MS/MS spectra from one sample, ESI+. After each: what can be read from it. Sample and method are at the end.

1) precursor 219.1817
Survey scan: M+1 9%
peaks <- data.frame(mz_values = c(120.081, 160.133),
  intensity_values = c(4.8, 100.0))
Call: Ranked ion formulas (unconfirmed): C9H23N4O2+, score 0.83. If right, neutral C9H22N4O2, [M+H]+. Under C9H23N4O2+: assigned ions: 160.133 C8H18NO2+, 120.081 C8H10N+. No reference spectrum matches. tR 265 s. CE 30.

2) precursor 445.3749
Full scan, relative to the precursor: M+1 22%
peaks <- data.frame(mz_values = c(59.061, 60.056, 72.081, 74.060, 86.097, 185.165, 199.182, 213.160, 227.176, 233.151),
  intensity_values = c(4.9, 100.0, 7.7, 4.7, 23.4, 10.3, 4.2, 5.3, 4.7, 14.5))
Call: Ranked ion formulas (unconfirmed): C23H49N4O4+, score 0.89. If right, neutral C23H48N4O4, [M+H]+. Under C23H49N4O4+: fragments: 233.151 C10H21N2O4+, 227.176 C12H23N2O2+, 213.160 C11H21N2O2+, 185.165 C10H21N2O+, 86.097 C5H12N+, 74.060 C3H8NO+, 72.081 C4H10N+, 59.061 C2H7N2+. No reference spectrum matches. tR 266 s. CE 30.

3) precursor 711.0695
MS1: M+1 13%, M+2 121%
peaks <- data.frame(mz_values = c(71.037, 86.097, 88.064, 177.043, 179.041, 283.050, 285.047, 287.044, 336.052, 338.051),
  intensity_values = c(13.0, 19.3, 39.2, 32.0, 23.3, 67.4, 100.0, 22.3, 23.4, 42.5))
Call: Small ions: 86.097 C5H12N+. Often a marker: 86.097 (leucine or isoleucine immonium); isomers are possible. Formula: undetermined. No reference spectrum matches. tR 273 s. CE 30.

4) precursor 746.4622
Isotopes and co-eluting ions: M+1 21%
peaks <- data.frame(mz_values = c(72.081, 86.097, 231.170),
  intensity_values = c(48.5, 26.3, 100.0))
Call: Small ions: 86.097 C5H12N+, 72.081 C4H10N+. Often a marker: 86.097 (leucine or isoleucine immonium); isomers are possible. Formula: undetermined. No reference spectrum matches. tR 238 s. CE 30.

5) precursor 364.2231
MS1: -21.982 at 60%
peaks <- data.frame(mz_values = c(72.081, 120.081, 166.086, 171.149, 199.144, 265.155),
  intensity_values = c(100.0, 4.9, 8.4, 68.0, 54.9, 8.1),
  annotation = c("C4H10N+", "C8H10N+", "C9H12NO2+", "C9H19N2O+", "C10H19N2O2+", "C14H21N2O3+"))
Call: [M+H]+ of C19H29N3O4; probably Val-Val-Phe, CC(C)C(N)C(=O)NC(C(=O)NC(Cc1ccccc1)C(=O)O)C(C)C or a near isomer. Class: Polypeptides. (p = 0.76). tR 233 s. CE 30.
Ranked candidates for C19H29N3O4 [M+H]+: Val-Val-Phe, CC(C)C(N)C(=O)NC(C(=O)NC(Cc1ccccc1)C(=O)O)C(C)C 0.76 | something else 0.24

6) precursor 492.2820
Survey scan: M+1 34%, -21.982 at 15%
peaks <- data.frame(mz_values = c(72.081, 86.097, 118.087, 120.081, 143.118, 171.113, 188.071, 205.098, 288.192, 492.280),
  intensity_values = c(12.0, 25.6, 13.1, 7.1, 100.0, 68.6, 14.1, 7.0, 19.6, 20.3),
  annotation = c("C4H10N+", "C5H12N+", "C5H12NO2+", "C8H10N+", "C7H15N2O+", "C8H15N2O2+", "C11H10NO2+", "C11H13N2O2+", "C13H26N3O4+", "precursor"))
Call: Tentative composition C24H38N5O6+. (p = 0.53). tR 288 s. CE 30.

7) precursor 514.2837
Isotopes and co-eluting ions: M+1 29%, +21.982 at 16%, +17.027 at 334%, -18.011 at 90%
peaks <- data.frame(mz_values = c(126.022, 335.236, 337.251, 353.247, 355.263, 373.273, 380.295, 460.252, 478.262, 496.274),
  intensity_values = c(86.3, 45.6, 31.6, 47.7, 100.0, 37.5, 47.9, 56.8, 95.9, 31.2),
  annotation = c("C2H8NO3S+", "C24H31O+", NA, "C24H33O2+", "C24H35O2+", "C24H37O3+", NA, "C26H38NO4S+", "C26H40NO5S+", "C26H42NO6S+"))
Call: Ion C26H44NO7S+, likely [M+H]+ of C26H43NO7S; structure open. (p = 0.80). tR 251 s. CE 30.
Ranked candidates for C26H43NO7S [M+H]+: 7-oxo-taurodeoxycholate, CC(CCC(=O)NCCS(=O)(=O)O)C1CCC2C3C(=O)CC4CC(O)CCC4(C)C3CC(O)C12C 0.06 | CC(CCC(=O)NCCS(=O)(=O)O)C1CCC2C3C(=O)C(O)C4CC(O)CCC4(C)C3CCC12C (in silico) 0.05 | something else 0.89

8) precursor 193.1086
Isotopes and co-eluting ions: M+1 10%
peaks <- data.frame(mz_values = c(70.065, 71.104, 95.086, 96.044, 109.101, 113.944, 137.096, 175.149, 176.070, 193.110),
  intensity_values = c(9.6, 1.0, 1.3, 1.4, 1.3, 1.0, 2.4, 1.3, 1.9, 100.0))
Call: Ranked ion formulas (unconfirmed): C9H13N4O+, score 0.80. If right, neutral C9H12N4O, [M+H]+. Under C9H13N4O+: assigned ions: 96.044 C5H6NO+, 95.086 C7H11+, 70.065 C4H8N+. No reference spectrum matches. tR 282 s. CE 30.

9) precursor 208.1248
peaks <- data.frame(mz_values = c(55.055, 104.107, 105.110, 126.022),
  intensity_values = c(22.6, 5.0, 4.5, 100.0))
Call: Formula: undetermined. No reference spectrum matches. tR 230 s. CE 30.

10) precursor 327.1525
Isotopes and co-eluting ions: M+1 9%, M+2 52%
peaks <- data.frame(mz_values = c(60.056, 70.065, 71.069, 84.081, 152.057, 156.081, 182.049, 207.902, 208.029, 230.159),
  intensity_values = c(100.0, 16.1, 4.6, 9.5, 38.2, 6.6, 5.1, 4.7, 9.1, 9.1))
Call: Small ions: 156.081 C11H10N+, 70.065 C4H8N+. Often a marker: 70.065 (proline immonium); isomers are possible. Formula: undetermined. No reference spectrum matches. tR 270 s. CE 30.

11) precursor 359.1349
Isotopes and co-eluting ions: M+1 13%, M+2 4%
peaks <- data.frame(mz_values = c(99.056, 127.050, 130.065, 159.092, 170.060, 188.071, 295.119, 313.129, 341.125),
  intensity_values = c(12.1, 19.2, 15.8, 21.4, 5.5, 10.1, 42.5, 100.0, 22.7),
  annotation = c("C4H7N2O+", "C5H7N2O2+", "C9H8N+", "C10H11N2+", "C11H8NO+", "C11H10NO2+", "C16H15N4O2+", "C16H17N4O3+", "C17H17N4O4+"))
Call: Ion C17H19N4O5+, likely [M+H]+ of C17H18N4O5; structure open. (p = 0.89). tR 253 s. CE 30.
Ranked candidates for C17H18N4O5 [M+H]+: CN1CC(=O)N(CC(=O)NC(Cc2c[nH]c3ccccc23)C(=O)O)C1=O (in silico) 0.09 | CC1NC(=O)N(CC(=O)NC(Cc2c[nH]c3ccccc23)C(=O)O)C1=O (in silico) 0.03 | something else 0.88

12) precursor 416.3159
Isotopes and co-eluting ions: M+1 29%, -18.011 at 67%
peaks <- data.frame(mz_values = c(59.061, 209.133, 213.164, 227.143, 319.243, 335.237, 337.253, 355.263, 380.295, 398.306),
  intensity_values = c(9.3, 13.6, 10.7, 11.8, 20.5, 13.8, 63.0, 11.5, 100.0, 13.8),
  annotation = c(NA, "C16H17+", "C16H21+", "C16H19O+", "C24H31+", "C24H31O+", "C24H33O+", "C24H35O2+", "C26H38NO+", "C26H40NO2+"))
Call: Likely CC(CCC(=O)OCCN)C1CCC2C3C(O)CC4CC(O)CCC4(C)C3CC(O)C12C (C26H45NO5, [M+H-2H2O]+). (p = 0.72). tR 248 s. CE 30.
Ranked candidates for C26H45NO5 [M+H-2H2O]+: CC(CCC(=O)OCCN)C1CCC2C3C(O)CC4CC(O)CCC4(C)C3CC(O)C12C 0.72 | something else 0.28

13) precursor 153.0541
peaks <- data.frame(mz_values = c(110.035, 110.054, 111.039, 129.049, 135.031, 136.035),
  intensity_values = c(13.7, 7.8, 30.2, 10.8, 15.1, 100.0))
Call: Small ions: 110.035 C4H4N3O+. Formula: undetermined. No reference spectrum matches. The spectrum may be mixed. tR 274 s. CE 30.

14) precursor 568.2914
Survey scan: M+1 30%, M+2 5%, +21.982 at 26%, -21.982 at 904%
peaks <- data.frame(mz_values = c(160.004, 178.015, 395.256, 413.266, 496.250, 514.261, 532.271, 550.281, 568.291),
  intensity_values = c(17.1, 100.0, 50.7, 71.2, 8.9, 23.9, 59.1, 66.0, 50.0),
  annotation = c("C3H7NNaO3S+", NA, NA, "C24H38NaO4+", NA, NA, NA, "C27H45NNaO7S+", "precursor"))
Call: [M+Na]+ of C27H47NO8S; best candidate, uncertain: CC(CCC(=O)NC(CO)CS(=O)(=O)O)C1CCC2C3C(O)CC4CC(O)CCC4(C)C3CC(O)C12C. Class: Steroids and steroid derivatives. (p = 0.70). tR 272 s. CE 30.
Ranked candidates for C27H47NO8S [M+Na]+: CC(CCC(=O)NC(CO)CS(=O)(=O)O)C1CCC2C3C(O)CC4CC(O)CCC4(C)C3CC(O)C12C 0.70 | something else 0.30

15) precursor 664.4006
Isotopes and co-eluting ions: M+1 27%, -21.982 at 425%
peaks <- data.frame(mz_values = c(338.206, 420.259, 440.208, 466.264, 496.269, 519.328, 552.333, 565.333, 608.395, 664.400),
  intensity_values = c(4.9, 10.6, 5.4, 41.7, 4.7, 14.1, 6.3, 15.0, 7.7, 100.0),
  annotation = c(NA, NA, NA, "C20H37N5NaO6+", NA, NA, NA, "C25H46N6NaO7+", NA, "precursor"))
Call: Ion C30H55N7NaO8+, likely [M+Na]+ of C30H55N7O8; structure open. Another ion of the same compound would help confirm this. (p = 0.90). tR 281 s. CE 30.

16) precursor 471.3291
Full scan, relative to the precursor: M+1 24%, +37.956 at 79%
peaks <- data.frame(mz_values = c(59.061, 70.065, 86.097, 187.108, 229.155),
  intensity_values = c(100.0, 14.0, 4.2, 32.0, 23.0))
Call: Small ions: 70.065 C4H8N+, 59.061 C2H7N2+. Ranked ion formulas (unconfirmed): C22H43N6O5+, score 0.34. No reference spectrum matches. tR 249 s. CE 30.

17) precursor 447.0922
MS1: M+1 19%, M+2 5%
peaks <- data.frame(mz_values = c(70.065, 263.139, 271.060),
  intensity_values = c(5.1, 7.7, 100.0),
  annotation = c(NA, NA, "C15H11O5+"))
Call: Ion C21H19O11+, likely [M+H]+ of C21H18O11; structure open. (p = 0.86). tR 256 s. CE 30.

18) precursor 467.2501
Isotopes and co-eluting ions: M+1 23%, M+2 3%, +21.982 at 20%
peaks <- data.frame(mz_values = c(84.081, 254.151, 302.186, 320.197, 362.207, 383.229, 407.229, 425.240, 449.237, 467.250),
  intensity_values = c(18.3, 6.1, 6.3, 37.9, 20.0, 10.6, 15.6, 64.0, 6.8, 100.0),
  annotation = c("C5H10N+", NA, "C17H24N3O2+", "C17H26N3O3+", "C19H28N3O4+", "C18H31N4O5+", "C20H31N4O5+", "C20H33N4O6+", NA, "precursor"))
Call: Ion C22H35N4O7+, likely [M+H]+ of C22H34N4O7; structure open. (p = 0.77). tR 252 s. CE 30.

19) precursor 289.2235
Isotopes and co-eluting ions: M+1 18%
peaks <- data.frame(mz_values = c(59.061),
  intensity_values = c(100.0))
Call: Small ions: 59.061 C2H7N2+. Ranked ion formulas (unconfirmed): C13H29N4O3+, score 0.62. If right, neutral C13H28N4O3, [M+H]+. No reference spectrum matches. tR 248 s. CE 30.

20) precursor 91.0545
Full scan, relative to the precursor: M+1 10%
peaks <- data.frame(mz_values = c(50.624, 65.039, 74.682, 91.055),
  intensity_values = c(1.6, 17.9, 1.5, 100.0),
  annotation = c(NA, "C5H5+", NA, "precursor"))
Call: Ion formula C7H7+; adduct and structure open. This scan alone may not settle the call. (p = 0.96). tR 291 s. CE 30.

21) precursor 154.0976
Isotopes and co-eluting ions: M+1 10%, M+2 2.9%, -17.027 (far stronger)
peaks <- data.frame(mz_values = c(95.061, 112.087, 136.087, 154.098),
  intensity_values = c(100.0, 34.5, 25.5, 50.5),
  annotation = c("C5H7N2+ (piece *CCc1c[nH]cn1)", "C5H10N3+", "C7H10N3+", "precursor"))
Call: Likely N-Acetylhistamine, CC(=O)NCCc1c[nH]cn1 (C7H11N3O, [M+H]+). (p = 0.88). tR 279 s. CE 30.
Ranked candidates for C7H11N3O [M+H]+: N-Acetylhistamine, CC(=O)NCCc1c[nH]cn1 0.88 | something else 0.12

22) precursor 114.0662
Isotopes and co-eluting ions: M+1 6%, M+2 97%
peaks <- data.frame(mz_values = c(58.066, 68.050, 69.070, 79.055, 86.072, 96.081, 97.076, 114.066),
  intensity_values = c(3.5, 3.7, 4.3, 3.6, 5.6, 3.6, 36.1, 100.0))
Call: Tentative composition C4H8N3O+. This spectrum alone may not be enough to confirm it. tR 279 s. CE 30.

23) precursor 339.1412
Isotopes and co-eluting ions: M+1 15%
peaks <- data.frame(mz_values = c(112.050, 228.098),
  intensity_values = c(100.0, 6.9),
  annotation = c("C4H6N3O+", "C9H14N3O4+"))
Call: Tentative composition C13H19N6O5+. (p = 0.53). tR 252 s. CE 30.

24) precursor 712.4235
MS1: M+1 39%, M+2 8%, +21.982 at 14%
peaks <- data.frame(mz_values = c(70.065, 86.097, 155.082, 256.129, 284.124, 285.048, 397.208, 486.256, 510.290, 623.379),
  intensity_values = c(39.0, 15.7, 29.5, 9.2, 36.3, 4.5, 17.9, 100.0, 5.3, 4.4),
  annotation = c("C4H8N+", "C5H12N+", "C7H11N2O2+", "C11H18N3O4+", "C12H18N3O5+", "C9H9N4O7+", NA, "C21H36N5O8+", NA, NA))
Call: Ion C33H58N7O10+, likely [M+H]+ of C33H57N7O10; structure open. (p = 0.84). tR 269 s. CE 30.

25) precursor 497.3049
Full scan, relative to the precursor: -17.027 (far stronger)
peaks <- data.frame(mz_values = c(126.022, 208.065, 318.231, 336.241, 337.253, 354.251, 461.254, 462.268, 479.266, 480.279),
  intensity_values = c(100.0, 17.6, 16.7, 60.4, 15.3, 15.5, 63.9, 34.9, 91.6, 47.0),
  annotation = c("C2H8NO3S+", "C7H14NO4S+", "C19H30N2O2+•", "C19H32N2O3+•", NA, "C19H34N2O4+•", NA, "C26H40NO4S+", NA, "C26H42NO5S+"))
Call: Tentative composition C26H45N2O5S+. (p = 0.54). tR 239 s. CE 30.
Ranked candidates for C26H41NO5S [M+NH4]+: CC(CCC(=O)NCCS(=O)(=O)O)C1CCC2C3C=CC4CC(=O)CCC4(C)C3CCC12C (in silico) 0.06 | CC(CCC(=O)NCCS(=O)(=O)O)C1CCC2C3C(=O)CC4CC=CCC4(C)C3CCC12C (in silico) 0.05 | something else 0.89

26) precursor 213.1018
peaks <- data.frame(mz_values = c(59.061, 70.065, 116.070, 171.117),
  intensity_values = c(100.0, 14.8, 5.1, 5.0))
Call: Ranked ion formulas (unconfirmed): C5H17N4O3S+, score 0.67; C13H13N2O+, score 0.09. If right, neutral C5H16N4O3S, [M+H]+. Under C5H17N4O3S+: peaks explained: 70.065 C4H8N+, 59.061 C2H7N2+. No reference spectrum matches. tR 240 s. CE 30.

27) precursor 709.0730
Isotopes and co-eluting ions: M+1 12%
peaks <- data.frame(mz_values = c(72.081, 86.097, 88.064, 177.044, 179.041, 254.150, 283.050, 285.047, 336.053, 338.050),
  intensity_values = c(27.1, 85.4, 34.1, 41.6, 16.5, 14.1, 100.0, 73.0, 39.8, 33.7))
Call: Small ions: 86.097 C5H12N+, 72.081 C4H10N+. Often a marker: 86.097 (leucine or isoleucine immonium); isomers are possible. Formula: undetermined. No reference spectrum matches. tR 274 s. CE 30.

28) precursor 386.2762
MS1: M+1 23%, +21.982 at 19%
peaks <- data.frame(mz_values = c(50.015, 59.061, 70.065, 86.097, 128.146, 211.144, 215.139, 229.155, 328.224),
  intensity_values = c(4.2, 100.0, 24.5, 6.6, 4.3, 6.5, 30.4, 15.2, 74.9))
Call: Ranked ion formulas (unconfirmed): C18H36N5O4+, score 0.79. If right, neutral C18H35N5O4, [M+H]+. Under C18H36N5O4+: fragments: 328.224 C16H30N3O4+, 229.155 C11H21N2O3+, 215.139 C10H19N2O3+, 211.144 C11H19N2O2+, 86.097 C5H12N+, 70.065 C4H8N+, 59.061 C2H7N2+. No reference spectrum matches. tR 245 s. CE 30.

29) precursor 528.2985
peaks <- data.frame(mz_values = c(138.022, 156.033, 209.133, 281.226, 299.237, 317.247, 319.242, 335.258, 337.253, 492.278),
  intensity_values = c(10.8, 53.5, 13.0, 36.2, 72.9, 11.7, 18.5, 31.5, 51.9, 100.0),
  annotation = c("C3H8NO3S+", "C3H10NO4S+", "C16H17+", "C21H29+", "C21H31O+", "C21H33O2+", "C24H31+", "C21H35O3+", "C24H33O+", "C27H42NO5S+"))
Call: Tentative composition C27H46NO7S+. (p = 0.74) The spectrum may be mixed. tR 266 s. CE 30.
Ranked candidates for C27H47NO8S [M+H-H2O]+: CC(CCC(=O)NC(CO)CS(=O)(=O)O)C1CCC2C3C(O)CC4CC(O)CCC4(C)C3CC(O)C12C 0.32 | CC(CCC(=O)NCC(O)CS(=O)(=O)O)C1CCC2C3C(O)CC4CC(O)CCC4(C)C3CC(O)C12C (in silico) 0.04 | something else 0.64

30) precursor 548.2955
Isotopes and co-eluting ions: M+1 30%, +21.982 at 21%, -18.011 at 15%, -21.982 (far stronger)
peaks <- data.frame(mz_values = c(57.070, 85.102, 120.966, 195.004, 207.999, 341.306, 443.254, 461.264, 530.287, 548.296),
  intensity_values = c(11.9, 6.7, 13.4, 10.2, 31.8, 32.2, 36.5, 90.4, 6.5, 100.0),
  annotation = c("C4H9+", "C6H13+", NA, "C3H9NaO6P+", "C3H8NNaO6P+", "C21H41O3+", "C21H41NaO6P+", "C21H43NaO7P+", "C24H46NNaO8P+", "precursor"))
Call: A weak lead: LPS 18:0, C24H48NO9P, [M+Na]+. (p = 0.69). tR 256 s. CE 30.

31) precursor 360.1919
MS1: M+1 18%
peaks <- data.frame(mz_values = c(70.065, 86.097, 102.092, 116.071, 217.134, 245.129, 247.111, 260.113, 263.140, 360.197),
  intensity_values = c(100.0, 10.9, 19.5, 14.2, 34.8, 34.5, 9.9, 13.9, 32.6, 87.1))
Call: Ranked ion formulas (unconfirmed): C19H26N3O4+, score 0.88. If right, neutral C19H25N3O4, [M+H]+. Under C19H26N3O4+: peaks explained: 263.140 C14H19N2O3+, 247.111 C18H15O+, 245.129 C14H17N2O2+, 217.134 C13H17N2O+, 116.071 C5H10NO2+, 102.092 C5H12NO+, 86.097 C5H12N+, 70.065 C4H8N+. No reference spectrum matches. tR 280 s. CE 30.

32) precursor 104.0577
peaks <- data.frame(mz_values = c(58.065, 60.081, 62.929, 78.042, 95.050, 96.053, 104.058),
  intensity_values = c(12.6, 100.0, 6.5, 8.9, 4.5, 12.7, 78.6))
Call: Ion formula C8H7+; adduct and structure open. What was isolated is the M+1 isotope of that ion. The spectrum may be mixed. tR 293 s. CE 30.

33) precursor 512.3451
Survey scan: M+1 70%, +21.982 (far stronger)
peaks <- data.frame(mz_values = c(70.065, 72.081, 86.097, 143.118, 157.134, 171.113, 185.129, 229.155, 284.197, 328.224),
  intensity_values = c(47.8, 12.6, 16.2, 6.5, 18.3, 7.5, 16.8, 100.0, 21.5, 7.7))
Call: Small ions: 171.113 C8H15N2O2+, 157.134 C8H17N2O+, 143.118 C7H15N2O+, 72.081 C4H10N+, 70.065 C4H8N+. Often a marker: 70.065 (proline immonium); isomers are possible. Formula: undetermined. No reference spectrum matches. tR 232 s. CE 30.

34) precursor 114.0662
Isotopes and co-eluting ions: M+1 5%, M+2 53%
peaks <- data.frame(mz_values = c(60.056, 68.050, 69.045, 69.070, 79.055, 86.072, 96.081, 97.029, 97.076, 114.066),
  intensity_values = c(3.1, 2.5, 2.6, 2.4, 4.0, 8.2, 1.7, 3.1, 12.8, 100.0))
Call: Ion formula C4H8N3O+; adduct and structure open. This scan alone may not settle the call. tR 255 s. CE 30.

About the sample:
Mass spectrometer: Thermo Q Exactive HF hybrid Orbitrap
Preparation in this study: Intestinal content lysed in acetonitrile/methanol/ammonium bicarbonate, protein precipitated with methanol, MTBE liquid-liquid extraction, hydrophilic phase analysed by HILIC ( XBridge BEH Amide) on Q Exactive HF, positive mode.
Study design: Mice of the genetically resistant CBA/J strain were switched for two days to a free L-amino acid diet, a casein diet or vivarium chow, without infection. Small intestinal content metabolomics asks how dietary amino acids change the gut metabolome that supports Salmonella Typhimurium colonization.
Sample: run type: pooled QC; material: Feces; chromatography: HILIC; XBridge BEH Amide (100 x 2.1mm,2.5um)
Study: Short-term alterations in dietary amino acids override host genetic susceptibility and reveal mechanisms of Salmonella Typhimurium small intestine colonization
Repository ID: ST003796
